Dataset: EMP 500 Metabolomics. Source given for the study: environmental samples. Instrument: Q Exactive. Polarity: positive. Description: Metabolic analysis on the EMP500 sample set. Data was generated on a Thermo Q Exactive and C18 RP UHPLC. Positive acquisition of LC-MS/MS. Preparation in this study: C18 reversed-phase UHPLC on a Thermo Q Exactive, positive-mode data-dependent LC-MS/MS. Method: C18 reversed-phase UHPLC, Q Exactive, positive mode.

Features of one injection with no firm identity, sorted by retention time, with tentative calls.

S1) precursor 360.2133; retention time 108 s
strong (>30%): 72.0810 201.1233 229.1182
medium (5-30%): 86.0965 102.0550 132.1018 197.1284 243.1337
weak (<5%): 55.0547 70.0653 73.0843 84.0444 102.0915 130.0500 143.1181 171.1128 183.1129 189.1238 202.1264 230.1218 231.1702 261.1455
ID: C16H30N3O6+; most likely C16H29N3O6 as [M+H]+. No structure assigned.
Ranked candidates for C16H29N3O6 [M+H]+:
- 7% Val-Glu-Ile, CCC(C)C(NC(=O)C(CCC(=O)O)NC(=O)C(N)C(C)C)C(=O)O
- 3% Glu-Val-Ile, CCC(C)C(NC(=O)C(NC(=O)C(N)CCC(=O)O)C(C)C)C(=O)O
- 90% other

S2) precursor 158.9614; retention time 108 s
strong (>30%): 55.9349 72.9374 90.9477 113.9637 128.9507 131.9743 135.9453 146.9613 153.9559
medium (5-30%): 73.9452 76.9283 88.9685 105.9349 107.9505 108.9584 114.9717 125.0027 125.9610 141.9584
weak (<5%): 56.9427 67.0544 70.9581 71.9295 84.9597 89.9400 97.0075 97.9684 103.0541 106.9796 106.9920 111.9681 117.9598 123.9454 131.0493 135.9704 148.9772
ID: Likely inorganic or metal-containing ion.

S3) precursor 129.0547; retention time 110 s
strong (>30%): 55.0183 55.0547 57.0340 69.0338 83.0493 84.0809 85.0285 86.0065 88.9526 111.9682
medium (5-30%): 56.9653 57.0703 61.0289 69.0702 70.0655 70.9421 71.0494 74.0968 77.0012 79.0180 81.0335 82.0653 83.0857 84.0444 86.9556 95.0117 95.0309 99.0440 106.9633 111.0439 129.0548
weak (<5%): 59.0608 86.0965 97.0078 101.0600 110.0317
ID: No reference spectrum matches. No formula scored well. Precursor loses H2O to 111.0439, CH2O2 to 83.0493, C2H4O2 to 69.0338, C2H2O3 to 55.0547. Small ions: 85.0285 C4H5O2+, 83.0493 C5H7O+, 69.0338 C4H5O+, 57.0340 C3H5O+, 55.0547 C4H7+.

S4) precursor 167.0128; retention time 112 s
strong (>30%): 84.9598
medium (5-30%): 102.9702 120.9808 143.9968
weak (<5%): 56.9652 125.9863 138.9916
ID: Likely inorganic or metal-containing ion.

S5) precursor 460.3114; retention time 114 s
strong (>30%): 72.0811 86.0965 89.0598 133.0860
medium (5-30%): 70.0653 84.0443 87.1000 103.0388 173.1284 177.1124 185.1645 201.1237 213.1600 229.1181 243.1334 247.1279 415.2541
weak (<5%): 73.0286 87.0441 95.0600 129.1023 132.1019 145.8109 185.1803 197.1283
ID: Best ion formula, uncertain: C20H46NO10+. This scan alone may not settle the call.

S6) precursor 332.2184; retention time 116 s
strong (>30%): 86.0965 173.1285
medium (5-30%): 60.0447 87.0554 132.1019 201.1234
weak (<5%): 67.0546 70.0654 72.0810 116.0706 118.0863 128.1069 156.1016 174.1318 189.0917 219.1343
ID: [M+H]+ of C15H29N3O5; a weak lead is Ser-Ile-Leu, CCC(C)C(NC(=O)C(N)CO)C(=O)NC(CC(C)C)C(=O)O or something close to it.
Ranked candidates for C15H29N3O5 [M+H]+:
- 16% Ser-Ile-Ile, CCC(C)C(NC(=O)C(NC(=O)C(N)CO)C(C)CC)C(=O)O
- 10% Ser-Ile-Leu, CCC(C)C(NC(=O)C(N)CO)C(=O)NC(CC(C)C)C(=O)O
- 4% Ser-Leu-Leu, CC(C)CC(NC(=O)C(CC(C)C)NC(=O)C(N)CO)C(=O)O
- 4% Ser-Leu-Ile, CCC(C)C(NC(=O)C(CC(C)C)NC(=O)C(N)CO)C(=O)O
- 66% other

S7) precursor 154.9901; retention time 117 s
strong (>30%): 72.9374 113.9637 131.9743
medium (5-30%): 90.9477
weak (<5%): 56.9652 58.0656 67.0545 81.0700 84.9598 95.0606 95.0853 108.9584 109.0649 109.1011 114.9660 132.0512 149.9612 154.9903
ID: Likely inorganic or metal-containing ion.

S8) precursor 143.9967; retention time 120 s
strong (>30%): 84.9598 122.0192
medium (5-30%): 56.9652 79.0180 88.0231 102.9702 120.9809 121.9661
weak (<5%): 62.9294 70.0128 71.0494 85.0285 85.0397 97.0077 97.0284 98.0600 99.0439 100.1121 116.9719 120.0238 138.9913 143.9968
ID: Likely inorganic or metal-containing ion. This scan alone may not settle the call.

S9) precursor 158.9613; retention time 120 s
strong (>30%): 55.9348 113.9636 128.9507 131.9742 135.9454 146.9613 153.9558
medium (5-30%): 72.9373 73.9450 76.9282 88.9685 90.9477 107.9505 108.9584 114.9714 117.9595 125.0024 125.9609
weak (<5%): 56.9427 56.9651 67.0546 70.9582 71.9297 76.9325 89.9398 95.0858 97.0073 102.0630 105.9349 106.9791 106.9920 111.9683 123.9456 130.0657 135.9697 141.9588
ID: Likely inorganic or metal-containing ion.

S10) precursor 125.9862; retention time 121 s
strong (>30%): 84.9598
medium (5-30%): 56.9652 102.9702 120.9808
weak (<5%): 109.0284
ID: Probably not a sample metabolite as such: calcium adduct ion, CaC3H4NO2+.

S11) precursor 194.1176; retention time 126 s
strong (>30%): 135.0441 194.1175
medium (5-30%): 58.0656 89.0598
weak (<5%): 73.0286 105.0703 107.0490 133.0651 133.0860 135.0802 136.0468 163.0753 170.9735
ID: C11H16NO2+; most likely C11H16NO2 as [M]+. No structure assigned.
Ranked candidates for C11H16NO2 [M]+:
- 57% (4-carboxyphenyl)methyl-trimethylazanium, C[N+](C)(C)Cc1ccc(C(=O)O)cc1
- 6% (3-carboxyphenyl)methyl-trimethylazanium, C[N+](C)(C)Cc1cccc(C(=O)O)c1
- 37% other

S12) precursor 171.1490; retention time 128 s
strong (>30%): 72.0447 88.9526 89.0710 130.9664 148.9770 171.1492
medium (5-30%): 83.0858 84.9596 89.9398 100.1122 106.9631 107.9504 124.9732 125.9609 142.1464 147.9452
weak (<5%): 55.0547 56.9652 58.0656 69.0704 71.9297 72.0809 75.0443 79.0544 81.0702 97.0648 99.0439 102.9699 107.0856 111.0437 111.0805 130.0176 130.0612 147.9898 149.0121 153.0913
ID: Composition C9H19N2O+; not identified further. This scan alone may not settle the call. Some main peaks are unassigned, so the spectrum may be mixed.

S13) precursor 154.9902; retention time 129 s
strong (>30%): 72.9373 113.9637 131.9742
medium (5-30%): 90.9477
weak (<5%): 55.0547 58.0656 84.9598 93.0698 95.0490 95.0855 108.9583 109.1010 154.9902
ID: Likely inorganic or metal-containing ion.

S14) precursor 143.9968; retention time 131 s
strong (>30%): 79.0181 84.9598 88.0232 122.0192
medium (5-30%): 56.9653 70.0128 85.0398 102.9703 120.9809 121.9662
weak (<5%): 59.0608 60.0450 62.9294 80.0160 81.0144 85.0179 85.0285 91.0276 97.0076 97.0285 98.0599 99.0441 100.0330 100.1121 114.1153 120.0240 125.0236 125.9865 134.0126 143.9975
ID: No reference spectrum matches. No formula scored well. Small ions: 79.0181 C5H3O+.

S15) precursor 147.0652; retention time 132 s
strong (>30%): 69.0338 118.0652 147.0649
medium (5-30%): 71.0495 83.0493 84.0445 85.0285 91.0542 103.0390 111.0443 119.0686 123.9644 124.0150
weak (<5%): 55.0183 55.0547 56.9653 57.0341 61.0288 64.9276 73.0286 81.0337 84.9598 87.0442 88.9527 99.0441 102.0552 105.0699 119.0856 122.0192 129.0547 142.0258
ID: Composition C6H11O4+; not identified further.

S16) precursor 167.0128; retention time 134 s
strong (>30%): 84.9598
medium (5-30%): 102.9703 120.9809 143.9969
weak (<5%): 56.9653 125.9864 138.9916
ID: Likely inorganic or metal-containing ion.
